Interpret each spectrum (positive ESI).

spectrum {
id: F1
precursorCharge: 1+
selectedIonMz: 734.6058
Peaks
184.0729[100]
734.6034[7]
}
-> Probably PC O-33:0, C41H84NO7P, as [M+H]+. This scan alone may not settle the call. Estimated probability 0.75.
Fragment ions: 184.0729: C5H15NO4P+ | 734.6034: C41H85NO7P+ (precursor)

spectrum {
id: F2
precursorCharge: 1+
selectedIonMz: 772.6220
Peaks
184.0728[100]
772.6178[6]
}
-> Likely formula C44H86NO7P ([M+H]+, ion C44H87NO7P+). Class: Glycerophospholipids. Estimated probability 0.95.
Fragment ions: 184.0728: C5H15NO4P+ | 772.6178: C44H87NO7P+ (precursor)

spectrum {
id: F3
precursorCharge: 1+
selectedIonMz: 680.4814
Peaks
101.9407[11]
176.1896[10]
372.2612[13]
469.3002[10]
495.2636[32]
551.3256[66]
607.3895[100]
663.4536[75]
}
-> [M+NH4]+ of C42H63O4P, probably Tris(2,4-di-tert-butylphenyl)phosphate, CC(C)(C)c1ccc(OP(=O)(Oc2ccc(C(C)(C)C)cc2C(C)(C)C)Oc2ccc(C(C)(C)C)cc2C(C)(C)C)c(C(C)(C)C)c1. Class: Organic phosphoric acids and derivatives. Estimated probability 0.71.
Fragment ions: 495.2636: C30H40O4P+ | 551.3256: C34H48O4P+ | 607.3895: C38H56O4P+ | 663.4536: C42H64O4P+
Structure candidates for C42H63O4P [M+NH4]+, most likely first: Tris(2,4-di-tert-butylphenyl)phosphate, CC(C)(C)c1ccc(OP(=O)(Oc2ccc(C(C)(C)C)cc2C(C)(C)C)Oc2ccc(C(C)(C)C)cc2C(C)(C)C)c(C(C)(C)C)c1 (0.71) | tris(3,5-ditert-butylphenyl) phosphate, CC(C)(C)c1cc(OP(=O)(Oc2cc(C(C)(C)C)cc(C(C)(C)C)c2)Oc2cc(C(C)(C)C)cc(C(C)(C)C)c2)cc(C(C)(C)C)c1 (0.04) | something else (0.25)

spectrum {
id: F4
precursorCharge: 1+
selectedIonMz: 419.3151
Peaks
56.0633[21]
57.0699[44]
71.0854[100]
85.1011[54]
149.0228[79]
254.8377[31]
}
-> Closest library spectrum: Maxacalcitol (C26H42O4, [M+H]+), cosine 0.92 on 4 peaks; too weak to name it. Tentative formulas, best first: C26H43O4+ 0.80. The first would be C26H42O4 as [M+H]+. Under C26H43O4+: fragment formulas: 149.0228 C8H5O3+, 85.1011 C6H13+, 71.0854 C5H11+, 57.0699 C4H9+.

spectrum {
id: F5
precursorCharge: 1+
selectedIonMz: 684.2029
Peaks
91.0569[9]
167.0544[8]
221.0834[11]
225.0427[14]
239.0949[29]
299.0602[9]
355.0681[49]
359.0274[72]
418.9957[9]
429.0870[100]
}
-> Reads as siloxane background ion. Estimated probability 0.95.

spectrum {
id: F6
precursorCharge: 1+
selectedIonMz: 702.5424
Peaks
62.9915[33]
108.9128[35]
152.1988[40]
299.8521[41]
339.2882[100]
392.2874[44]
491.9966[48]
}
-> Best ion formula, uncertain: C39H77NO7P+. Some main peaks are unassigned, so the spectrum may be mixed.

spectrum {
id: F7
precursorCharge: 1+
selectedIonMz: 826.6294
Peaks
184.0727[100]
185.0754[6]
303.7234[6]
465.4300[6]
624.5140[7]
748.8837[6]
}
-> Best ion formula, uncertain: C47H89NO8P+. Estimated probability 0.80.
Fragment ions: 184.0727: C5H15NO4P+ | 465.4300: C30H57O3+

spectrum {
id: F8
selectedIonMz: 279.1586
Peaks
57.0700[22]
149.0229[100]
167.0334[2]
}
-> Tentatively Dibutyl phthalate, CCCCOC(=O)c1ccccc1C(=O)OCCCC or a related isomer (C16H22O4, [M+H]+). Class: Benzene and substituted derivatives. Estimated probability 0.55.
Fragment ions: 57.0700: C4H9+ | 149.0229: C8H5O3+
Structure candidates for C16H22O4 [M+H]+, most likely first: Dibutyl phthalate, CCCCOC(=O)c1ccccc1C(=O)OCCCC (0.55) | Diisobutyl phthalate, CC(C)COC(=O)c1ccccc1C(=O)OCC(C)C (0.11) | something else (0.34)

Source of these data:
Organism: Homo sapiens
Instrument: Thermo Q Exactive Orbitrap
Study design: Lipidomics of CWR22res prostate cancer cells comparing empty-vector control with THEM6 overexpression. Part of a study of how THEM6 shapes lipid remodelling, especially ether lipids, in castration-resistant prostate cancer. Each line was run in three biological replicates with three injection sets.
Sample: extract: butanol-methanol 1:1; material: prostate cancer cells; genotype: THEM6 overexpression; strain: CWR22res; chromatography: Reversed phase; Acquity CSH C18 (100 x 2.1mm, 1.7um)
Title: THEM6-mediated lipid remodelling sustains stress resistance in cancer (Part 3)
